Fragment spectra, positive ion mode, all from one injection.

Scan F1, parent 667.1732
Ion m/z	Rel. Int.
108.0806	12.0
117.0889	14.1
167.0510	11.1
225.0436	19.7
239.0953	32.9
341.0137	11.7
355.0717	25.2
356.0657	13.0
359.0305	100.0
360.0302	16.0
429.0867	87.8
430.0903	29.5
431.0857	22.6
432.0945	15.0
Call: Likely siloxane background ion. This scan alone may not settle the call. (p = 0.91). Observed at 6.1 min.

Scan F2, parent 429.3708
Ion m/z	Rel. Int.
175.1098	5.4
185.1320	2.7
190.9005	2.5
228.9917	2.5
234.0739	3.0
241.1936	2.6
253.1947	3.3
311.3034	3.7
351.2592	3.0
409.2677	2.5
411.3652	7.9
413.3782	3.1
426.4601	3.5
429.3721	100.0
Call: Composition C29H49O2+; not identified further. This scan alone may not settle the call. Observed at 6.1 min.

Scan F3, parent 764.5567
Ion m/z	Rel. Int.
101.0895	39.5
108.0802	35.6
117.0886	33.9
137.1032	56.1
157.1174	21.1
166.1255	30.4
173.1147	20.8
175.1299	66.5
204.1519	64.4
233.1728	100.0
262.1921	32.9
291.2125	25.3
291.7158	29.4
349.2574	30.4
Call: Best ion formula, uncertain: C42H79NNaO9+. Another ion of the same compound would help confirm this. Observed at 6.2 min.

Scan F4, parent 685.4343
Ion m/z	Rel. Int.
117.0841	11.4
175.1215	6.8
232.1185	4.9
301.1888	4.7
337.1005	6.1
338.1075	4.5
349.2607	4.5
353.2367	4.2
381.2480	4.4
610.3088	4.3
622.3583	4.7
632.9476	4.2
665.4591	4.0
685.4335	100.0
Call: Best ion formula, uncertain: C42H63NaO4P+. Another ion of the same compound would help confirm this. Observed at 6.3 min.

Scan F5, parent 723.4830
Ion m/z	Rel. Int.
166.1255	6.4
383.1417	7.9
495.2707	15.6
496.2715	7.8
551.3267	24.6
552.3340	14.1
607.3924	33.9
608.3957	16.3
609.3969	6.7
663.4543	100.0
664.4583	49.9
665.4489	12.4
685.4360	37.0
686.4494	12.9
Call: Neutral losses: C2H4O2 to 663.4543. No formula scored well. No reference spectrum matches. Observed at 6.3 min.

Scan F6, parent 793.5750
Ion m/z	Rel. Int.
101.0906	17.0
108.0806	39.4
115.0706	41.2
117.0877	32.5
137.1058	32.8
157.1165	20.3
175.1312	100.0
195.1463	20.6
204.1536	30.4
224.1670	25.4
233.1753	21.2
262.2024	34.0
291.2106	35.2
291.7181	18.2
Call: Best ion formula, uncertain: C46H82O8P+. Another ion of the same compound would help confirm this. Much of the strong signal is not assigned to this ion. Observed at 6.3 min.

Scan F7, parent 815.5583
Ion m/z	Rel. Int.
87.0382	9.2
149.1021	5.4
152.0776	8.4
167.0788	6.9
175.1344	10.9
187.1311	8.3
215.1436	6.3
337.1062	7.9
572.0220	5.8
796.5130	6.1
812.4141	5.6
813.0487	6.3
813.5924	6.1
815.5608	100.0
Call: Best ion formula, uncertain: C46H81NaO8P+. Another ion of the same compound would help confirm this. Observed at 6.3 min.

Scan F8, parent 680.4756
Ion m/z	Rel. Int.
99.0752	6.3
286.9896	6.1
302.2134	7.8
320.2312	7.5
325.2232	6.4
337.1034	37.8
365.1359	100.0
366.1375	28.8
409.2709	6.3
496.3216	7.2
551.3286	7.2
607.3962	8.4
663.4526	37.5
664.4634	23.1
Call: Best ion formula, uncertain: C42H67NO4P+. This scan alone may not settle the call. Observed at 6.4 min.

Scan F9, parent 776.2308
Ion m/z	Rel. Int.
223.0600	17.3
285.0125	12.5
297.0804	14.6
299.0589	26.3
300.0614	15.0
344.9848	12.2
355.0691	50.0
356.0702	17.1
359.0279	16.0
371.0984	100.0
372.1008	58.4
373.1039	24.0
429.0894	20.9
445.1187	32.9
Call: Likely siloxane background ion. This scan alone may not settle the call. (p = 0.93). Observed at 6.4 min.

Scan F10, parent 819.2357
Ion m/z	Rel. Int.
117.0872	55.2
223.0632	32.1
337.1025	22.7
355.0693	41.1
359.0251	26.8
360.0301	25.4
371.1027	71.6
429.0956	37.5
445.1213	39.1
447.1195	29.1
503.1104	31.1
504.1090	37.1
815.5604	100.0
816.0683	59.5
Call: Likely siloxane background ion. This scan alone may not settle the call. (p = 0.93). Observed at 6.4 min.

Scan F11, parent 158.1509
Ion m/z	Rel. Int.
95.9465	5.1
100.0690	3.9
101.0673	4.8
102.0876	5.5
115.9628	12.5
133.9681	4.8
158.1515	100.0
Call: Likely inorganic or metal-containing ion. This scan alone may not settle the call. (p = 0.73). Observed at 6.5 min.

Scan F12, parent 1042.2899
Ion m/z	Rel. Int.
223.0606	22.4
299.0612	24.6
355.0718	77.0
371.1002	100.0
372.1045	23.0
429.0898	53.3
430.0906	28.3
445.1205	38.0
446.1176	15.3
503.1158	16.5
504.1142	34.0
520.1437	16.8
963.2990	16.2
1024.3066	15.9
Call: Likely siloxane background ion. This scan alone may not settle the call. (p = 0.93). Observed at 6.8 min.

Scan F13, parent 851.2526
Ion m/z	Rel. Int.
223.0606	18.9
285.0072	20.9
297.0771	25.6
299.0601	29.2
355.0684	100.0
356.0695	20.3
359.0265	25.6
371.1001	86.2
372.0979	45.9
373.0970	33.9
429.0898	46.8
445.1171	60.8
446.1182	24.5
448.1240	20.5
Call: Likely siloxane background ion. (p = 0.95). Observed at 6.8 min.

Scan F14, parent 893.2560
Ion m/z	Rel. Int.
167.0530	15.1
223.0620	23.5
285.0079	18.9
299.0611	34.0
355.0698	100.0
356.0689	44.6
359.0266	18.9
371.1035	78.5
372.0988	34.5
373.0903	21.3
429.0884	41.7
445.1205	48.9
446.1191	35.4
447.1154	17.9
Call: Likely siloxane background ion. This scan alone may not settle the call. (p = 0.93). Observed at 6.8 min.

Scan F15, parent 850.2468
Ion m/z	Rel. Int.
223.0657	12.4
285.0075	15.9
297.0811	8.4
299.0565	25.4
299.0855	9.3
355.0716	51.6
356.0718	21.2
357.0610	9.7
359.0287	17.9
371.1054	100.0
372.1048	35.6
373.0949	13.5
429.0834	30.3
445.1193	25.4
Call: Likely siloxane background ion. This scan alone may not settle the call. (p = 0.93). Observed at 6.8 min.

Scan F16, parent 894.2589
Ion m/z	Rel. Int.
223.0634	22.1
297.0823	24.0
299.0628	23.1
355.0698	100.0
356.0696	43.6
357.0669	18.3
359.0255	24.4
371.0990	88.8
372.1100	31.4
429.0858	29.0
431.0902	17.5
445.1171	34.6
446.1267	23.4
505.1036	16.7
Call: Likely siloxane background ion. (p = 0.95). Observed at 6.8 min.

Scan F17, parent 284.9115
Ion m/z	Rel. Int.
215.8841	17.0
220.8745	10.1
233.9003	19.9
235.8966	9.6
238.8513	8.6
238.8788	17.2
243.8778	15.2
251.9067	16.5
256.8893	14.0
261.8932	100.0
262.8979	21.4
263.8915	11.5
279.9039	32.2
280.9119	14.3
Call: Likely inorganic or metal-containing ion. (p = 0.80). Observed at 7.0 min.

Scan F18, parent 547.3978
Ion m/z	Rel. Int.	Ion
113.1257	9.4
121.0955	4.0
193.0116	25.9	C9H5O5+
194.0121	4.1
211.0148	3.8
232.1229	3.5
305.1367	100.0	C17H21O5+
306.1418	26.1
323.1476	31.7	C17H23O6+
324.1454	6.7
435.2677	5.0	C25H39O6+
524.9095	5.0
537.9153	3.6
545.4092	5.2
Call: C33H55O6+; most likely C33H54O6 as [M+H]+. No structure assigned. Likely class: Benzene and substituted derivatives. (p = 0.94). Observed at 7.2 min.
Candidates for C33H54O6 [M+H]+, with the chance of each: Tris(2-ethylhexyl)trimellitate, CCCCC(CC)COC(=O)c1ccc(C(=O)OCC(CC)CCCC)c(C(=O)OCC(CC)CCCC)c1, p=0.30; trioctyl benzene-1,2,4-tricarboxylate, CCCCCCCCOC(=O)c1ccc(C(=O)OCCCCCCCC)c(C(=O)OCCCCCCCC)c1, p=0.14; tris(6-methylheptyl) benzene-1,2,4-tricarboxylate, CC(C)CCCCCOC(=O)c1ccc(C(=O)OCCCCCC(C)C)c(C(=O)OCCCCCC(C)C)c1, p=0.09; trioctan-2-yl benzene-1,2,4-tricarboxylate, CCCCCCC(C)OC(=O)c1ccc(C(=O)OC(C)CCCCCC)c(C(=O)OC(C)CCCCCC)c1, p=0.04; not listed, p=0.43

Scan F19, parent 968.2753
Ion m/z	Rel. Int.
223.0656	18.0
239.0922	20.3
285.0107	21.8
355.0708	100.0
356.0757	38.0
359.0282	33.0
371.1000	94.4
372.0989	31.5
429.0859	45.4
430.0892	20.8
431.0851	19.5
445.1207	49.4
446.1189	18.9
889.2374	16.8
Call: Likely siloxane background ion. This scan alone may not settle the call. (p = 0.93). Observed at 7.3 min.

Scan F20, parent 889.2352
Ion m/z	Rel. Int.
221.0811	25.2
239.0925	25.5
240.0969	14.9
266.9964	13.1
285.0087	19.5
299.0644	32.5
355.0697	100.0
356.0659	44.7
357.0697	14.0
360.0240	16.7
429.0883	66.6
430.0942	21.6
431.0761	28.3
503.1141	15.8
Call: Likely siloxane background ion. This scan alone may not settle the call. (p = 0.93). Observed at 7.3 min.

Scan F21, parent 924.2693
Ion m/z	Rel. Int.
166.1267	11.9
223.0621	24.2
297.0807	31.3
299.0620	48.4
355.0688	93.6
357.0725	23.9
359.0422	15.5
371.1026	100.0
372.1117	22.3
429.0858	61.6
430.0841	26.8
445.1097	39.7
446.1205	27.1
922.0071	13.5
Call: Likely siloxane background ion. This scan alone may not settle the call. (p = 0.93). Observed at 7.3 min.

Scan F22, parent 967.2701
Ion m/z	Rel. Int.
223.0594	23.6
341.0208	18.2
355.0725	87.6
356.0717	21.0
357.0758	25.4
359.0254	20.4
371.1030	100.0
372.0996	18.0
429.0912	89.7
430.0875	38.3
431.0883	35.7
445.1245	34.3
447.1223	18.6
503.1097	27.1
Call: Likely siloxane background ion. This scan alone may not settle the call. (p = 0.93). Observed at 7.3 min.

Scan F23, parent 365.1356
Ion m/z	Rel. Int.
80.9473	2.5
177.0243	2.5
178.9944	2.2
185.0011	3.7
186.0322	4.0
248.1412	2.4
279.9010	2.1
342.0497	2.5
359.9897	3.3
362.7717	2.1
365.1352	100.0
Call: Best ion formula, uncertain: C20H22NaO5+. Another ion of the same compound would help confirm this. Observed at 7.3 min.

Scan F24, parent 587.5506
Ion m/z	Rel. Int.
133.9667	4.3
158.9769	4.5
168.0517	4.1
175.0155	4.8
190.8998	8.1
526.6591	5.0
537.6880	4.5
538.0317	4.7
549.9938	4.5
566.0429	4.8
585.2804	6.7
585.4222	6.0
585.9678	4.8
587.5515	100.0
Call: Composition C36H72N2NaO2+; not identified further. Another ion of the same compound would help confirm this. Observed at 7.4 min.

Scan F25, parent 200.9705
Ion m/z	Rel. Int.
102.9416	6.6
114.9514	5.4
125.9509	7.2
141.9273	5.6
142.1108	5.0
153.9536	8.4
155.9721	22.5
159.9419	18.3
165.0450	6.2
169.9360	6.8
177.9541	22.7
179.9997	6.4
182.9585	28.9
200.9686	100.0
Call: Likely inorganic or metal-containing ion. This scan alone may not settle the call. (p = 0.77). Observed at 7.5 min.

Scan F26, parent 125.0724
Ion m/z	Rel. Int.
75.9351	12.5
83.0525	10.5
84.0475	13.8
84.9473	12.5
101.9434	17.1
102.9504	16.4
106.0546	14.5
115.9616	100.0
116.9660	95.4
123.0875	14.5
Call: Likely inorganic or metal-containing ion. This scan alone may not settle the call. (p = 0.56). Observed at 7.5 min.

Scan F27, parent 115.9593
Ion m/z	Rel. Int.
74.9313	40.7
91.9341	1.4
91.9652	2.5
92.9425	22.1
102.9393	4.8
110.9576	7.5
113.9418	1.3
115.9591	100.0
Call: Likely inorganic or metal-containing ion. (p = 0.80). Observed at 7.5 min.

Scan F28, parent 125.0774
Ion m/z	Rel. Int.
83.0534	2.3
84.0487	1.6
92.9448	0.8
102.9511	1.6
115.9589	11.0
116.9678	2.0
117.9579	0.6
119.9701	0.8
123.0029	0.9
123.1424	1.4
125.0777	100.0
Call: Likely inorganic or metal-containing ion. (p = 0.80). Observed at 7.5 min.

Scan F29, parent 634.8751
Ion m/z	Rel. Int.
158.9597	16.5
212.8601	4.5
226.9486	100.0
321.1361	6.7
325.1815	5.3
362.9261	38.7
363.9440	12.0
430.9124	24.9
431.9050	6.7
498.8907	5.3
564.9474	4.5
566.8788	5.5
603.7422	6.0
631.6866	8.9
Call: Likely inorganic or metal-containing ion. (p = 0.80). Observed at 7.5 min.

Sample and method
Organism or sample type: Homo sapiens
MS platform: maXis
Study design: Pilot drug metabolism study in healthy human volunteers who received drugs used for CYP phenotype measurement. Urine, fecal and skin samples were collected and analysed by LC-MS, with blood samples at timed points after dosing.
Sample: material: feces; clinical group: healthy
Study: DrugMetabolism
Keywords: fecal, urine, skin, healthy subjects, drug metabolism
